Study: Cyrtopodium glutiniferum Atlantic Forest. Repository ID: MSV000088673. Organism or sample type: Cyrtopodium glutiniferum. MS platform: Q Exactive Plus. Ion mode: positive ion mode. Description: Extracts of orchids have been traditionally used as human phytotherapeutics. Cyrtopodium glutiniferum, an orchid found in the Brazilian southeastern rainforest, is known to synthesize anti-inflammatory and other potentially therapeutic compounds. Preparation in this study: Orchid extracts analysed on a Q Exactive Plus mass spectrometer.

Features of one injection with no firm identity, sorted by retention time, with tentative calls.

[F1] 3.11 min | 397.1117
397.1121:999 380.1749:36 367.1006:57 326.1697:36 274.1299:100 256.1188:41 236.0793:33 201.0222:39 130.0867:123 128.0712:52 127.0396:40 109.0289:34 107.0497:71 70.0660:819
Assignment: Fragments with one fitting formula: 130.0867 C6H12NO2+, 128.0712 C6H10NO2+, 107.0497 C7H7O+. No formula scored well. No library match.

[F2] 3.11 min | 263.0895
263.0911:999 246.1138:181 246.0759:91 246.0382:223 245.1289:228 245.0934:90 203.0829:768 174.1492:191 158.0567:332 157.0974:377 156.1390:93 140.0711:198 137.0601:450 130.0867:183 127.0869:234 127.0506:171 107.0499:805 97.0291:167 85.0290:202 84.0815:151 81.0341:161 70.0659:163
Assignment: Fragments with one fitting formula: 140.0711 C7H10NO2+, 130.0867 C6H12NO2+, 127.0869 C6H11N2O+, 127.0506 C5H7N2O2+, 107.0499 C7H7O+, 97.0291 C5H5O2+, 85.0290 C4H5O2+, 84.0815 C5H10N+, 81.0341 C5H5O+, 70.0659 C4H8N+. Possible markers: 84.0815 (lysine or pipecolate immonium), 70.0659 (proline immonium). No formula scored well. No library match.

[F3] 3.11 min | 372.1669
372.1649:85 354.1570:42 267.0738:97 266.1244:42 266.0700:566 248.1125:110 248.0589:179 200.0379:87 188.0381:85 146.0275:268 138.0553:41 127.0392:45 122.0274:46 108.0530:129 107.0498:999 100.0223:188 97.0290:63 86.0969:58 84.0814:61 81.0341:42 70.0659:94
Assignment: Best ion formula, uncertain: C17H26NO8+. Some main peaks are unassigned, so the spectrum may be mixed.

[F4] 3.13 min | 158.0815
158.0814:460[C7H12NO3+ precursor] 144.0573:672 141.0700:341 141.0186:101 140.0710:252[C7H10NO2+ (loss of H2O)] 131.0860:931 131.0495:244 117.0186:141 115.0546:151 112.0763:999[C6H10NO+ (loss of CH2O2)] 99.0449:112[C5H7O2+ (loss of C2H5NO)] 98.0608:304[C5H8NO+ (loss of C2H4O2)] 95.0499:106[C6H7O+ (loss of CH5NO2)] 91.0549:208 87.0084:121[C3H3O3+ (loss of C4H9N)] 85.0291:113[C4H5O2+ (loss of C3H7NO)] 84.0815:331[C5H10N+ (loss of C2H2O3)] 72.0452:200[C3H6NO+ (loss of C4H6O2)] 71.0500:247[C4H7O+ (loss of C3H5NO2)] 70.0660:313[C4H8N+ (loss of C3H4O3)] 57.0344:193[C3H5O+ (loss of C4H7NO2)] 55.9353:130
Assignment: Ion C7H12NO3+, likely [M+H]+ of C7H11NO3; structure open. Confidence 0.71.

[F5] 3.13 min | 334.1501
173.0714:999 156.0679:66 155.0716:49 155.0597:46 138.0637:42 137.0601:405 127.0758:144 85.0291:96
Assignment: Ion C14H24NO8+, likely [M+NH4]+ of C14H20O8; structure open. Some main peaks are unassigned, so the spectrum may be mixed.

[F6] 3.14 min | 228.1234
228.1230:759[C11H18NO4+ precursor] 210.1126:180[C11H16NO3+ (loss of H2O)] 193.0856:170 192.1024:319[C11H14NO2+ (loss of 2 H2O)] 182.0814:101[C9H12NO3+ (loss of C2H6O)] 164.0708:100[C9H10NO2+ (loss of C2H8O2)] 154.0866:244[C8H12NO2+ (loss of C3H6O2)] 141.0746:128 140.0710:809[C7H10NO2+ (loss of C4H8O2)] 133.0323:999 127.0395:365[C6H7O3+ (loss of C5H11NO)] 124.0761:112[C7H10NO+ (loss of C4H8O3)] 122.0606:376[C7H8NO+ (loss of C4H10O3)] 110.0606:98[C6H8NO+ (loss of C5H10O3)] 109.0289:133[C6H5O2+ (loss of C5H13NO2)] 101.0606:98[C5H9O2+ (loss of C6H9NO2)] 87.0270:197 85.0292:102[C4H5O2+ (loss of C7H13NO2)] 83.0863:162[C6H11+ (loss of C5H7NO4)] 81.0343:267[C5H5O+ (loss of C6H13NO3)] 61.0115:104 55.0552:100[C4H7+ (loss of C7H11NO4)]
Assignment: Best ion formula, uncertain: C11H18NO4+. Confidence 0.59.

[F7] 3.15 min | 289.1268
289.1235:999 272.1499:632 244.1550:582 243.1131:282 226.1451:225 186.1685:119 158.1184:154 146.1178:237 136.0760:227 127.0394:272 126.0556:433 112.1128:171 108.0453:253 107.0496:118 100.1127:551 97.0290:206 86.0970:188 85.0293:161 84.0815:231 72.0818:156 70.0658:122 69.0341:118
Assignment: Fragments with one fitting formula: 158.1184 C8H16NO2+, 136.0760 C8H10NO+, 127.0394 C6H7O3+, 126.0556 C6H8NO2+, 112.1128 C7H14N+, 108.0453 C6H6NO+, 107.0496 C7H7O+, 100.1127 C6H14N+, 97.0290 C5H5O2+, 86.0970 C5H12N+, 85.0293 C4H5O2+, 84.0815 C5H10N+, 70.0658 C4H8N+, 69.0341 C4H5O+. Possible markers: 136.0760 (tyrosine immonium), 86.0970 (leucine or isoleucine immonium), 84.0815 (lysine or pipecolate immonium). No formula scored well. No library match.

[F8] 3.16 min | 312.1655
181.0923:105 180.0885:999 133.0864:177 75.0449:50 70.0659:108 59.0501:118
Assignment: Fragments with one fitting formula: 133.0864 C6H13O3+, 70.0659 C4H8N+. Possible markers: 133.0864 (polyethylene glycol unit). No formula scored well. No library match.

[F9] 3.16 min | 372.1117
372.1139:64[C16H22NO7S+ precursor] 354.1550:44 267.0717:66 266.0699:439[C9H16NO6S+ (loss of C7H6O)] 248.1132:95[C10H18NO6+ (loss of C6H4OS)] 248.0588:156 200.0383:90[C8H10NO3S+ (loss of C8H12O4)] 188.0381:95[C7H10NO3S+ (loss of C9H12O4)] 158.0271:49[C6H8NO2S+] 146.0274:300[C5H8NO2S+] 144.0659:46[C6H10NO3+] 138.0554:76[C7H8NO2+] 122.0270:49[C3H8NO2S+] 108.0531:78 107.0498:999[C7H7O+] 100.0222:160[C4H6NS+] 98.0606:43[C5H8NO+] 97.0290:56[C5H5O2+] 70.0661:76[C4H8N+]
Assignment: Best ion formula, uncertain: C16H22NO7S+. Confidence 0.59.

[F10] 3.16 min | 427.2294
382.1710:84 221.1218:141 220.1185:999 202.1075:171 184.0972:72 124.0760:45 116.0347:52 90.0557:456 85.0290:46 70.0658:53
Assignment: Fragments with one fitting formula: 116.0347 C4H6NO3+, 90.0557 C3H8NO2+, 70.0658 C4H8N+. No formula scored well. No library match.

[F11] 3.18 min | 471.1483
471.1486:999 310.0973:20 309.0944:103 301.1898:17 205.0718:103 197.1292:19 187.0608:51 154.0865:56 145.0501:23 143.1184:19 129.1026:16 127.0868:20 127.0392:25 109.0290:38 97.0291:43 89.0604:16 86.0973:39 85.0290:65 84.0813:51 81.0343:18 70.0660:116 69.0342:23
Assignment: Fragments with one fitting formula: 154.0865 C8H12NO2+, 145.0501 C6H9O4+, 143.1184 C7H15N2O+, 129.1026 C6H13N2O+, 127.0868 C6H11N2O+, 127.0392 C6H7O3+, 109.0290 C6H5O2+, 97.0291 C5H5O2+, 89.0604 C4H9O2+, 86.0973 C5H12N+, 85.0290 C4H5O2+, 84.0813 C5H10N+, 81.0343 C5H5O+, 69.0342 C4H5O+. Possible markers: 86.0973 (leucine or isoleucine immonium), 84.0813 (lysine or pipecolate immonium). Candidate ion formulas, none certain: C17H23N6O10+, score 0.21. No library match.

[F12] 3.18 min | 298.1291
298.1299:999[C14H20NO6+ precursor] 281.1152:570 280.1185:212[C14H18NO5+ (loss of H2O)] 263.1034:95 194.0811:233 187.0015:622 167.0705:86[C9H11O3+ (loss of C5H9NO3)] 166.0865:211[C9H12NO2+ (loss of C5H8O4)] 148.0760:258[C9H10NO+ (loss of C5H10O5)] 137.0603:485[C8H9O2+ (loss of C6H11NO4)] 136.0761:102[C8H10NO+ (loss of C6H10O5)] 130.9389:735 121.0652:306[C8H9O+ (loss of C6H11NO5)] 109.0651:234[C7H9O+ (loss of C7H11NO5)] 109.0288:87[C6H5O2+ (loss of C8H15NO4)] 107.0495:114[C7H7O+ (loss of C7H13NO5)] 87.0446:292[C4H7O2+] 84.0814:247[C5H10N+] 81.0344:93[C5H5O+] 73.0654:99[C4H9O+] 70.0658:228[C4H8N+] 57.0707:100[C4H9+]
Assignment: Best ion formula, uncertain: C14H20NO6+. Confidence 0.77.
Chance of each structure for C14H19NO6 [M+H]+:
  O=C(O)CCCC(NCCc1ccc(O)c(O)c1)C(=O)O, p=0.18
  something else, p=0.82

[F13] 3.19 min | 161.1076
161.1077:463[C10H13N2+ precursor] 144.0659:257 135.1002:125 134.0968:999[C9H12N+ (loss of HCN)] 126.0555:59 116.0711:72 98.0608:71 97.0292:42 86.0244:86 85.0291:99 60.0453:120
Assignment: Best ion formula, uncertain: C10H13N2+. May be an in-source fragment. Confidence 0.79.

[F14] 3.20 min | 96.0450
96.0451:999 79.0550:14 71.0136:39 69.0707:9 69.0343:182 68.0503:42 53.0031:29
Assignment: Mass differences fit HCN to 69.0343, CO to 68.0503. Fragments with one fitting formula: 69.0343 C4H5O+, 68.0503 C4H6N+. No formula scored well. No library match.

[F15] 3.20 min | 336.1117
336.1114:509[C13H22NO7S+ precursor] 319.1302:177 215.0917:62[C10H15O5+ (loss of C3H7NO2S)] 197.0814:131[C10H13O4+ (loss of C3H9NO3S)] 185.0817:93[C9H13O4+ (loss of C4H9NO3S)] 173.0929:63 167.0710:123[C9H11O3+ (loss of C4H11NO4S)] 156.0742:114 155.0707:999[C8H11O3+ (loss of C5H11NO4S)] 153.0551:153[C8H9O3+ (loss of C5H13NO4S)] 151.0760:101[C9H11O2+ (loss of C4H11NO5S)] 137.0604:84[C8H9O2+ (loss of C5H13NO5S)] 135.0444:60[C8H7O2+] 127.0760:72[C7H11O2+] 122.0277:331[C3H8NO2S+] 107.0498:175[C7H7O+] 97.0656:216[C6H9O+] 95.0500:65[C6H7O+] 91.0550:314[C7H7+] 88.0400:63[C3H6NO2+] 79.0550:261[C6H7+] 70.0660:116[C4H8N+]
Assignment: Ion C13H22NO7S+, likely [M+H]+ of C13H21NO7S; structure open. Confidence 0.84.
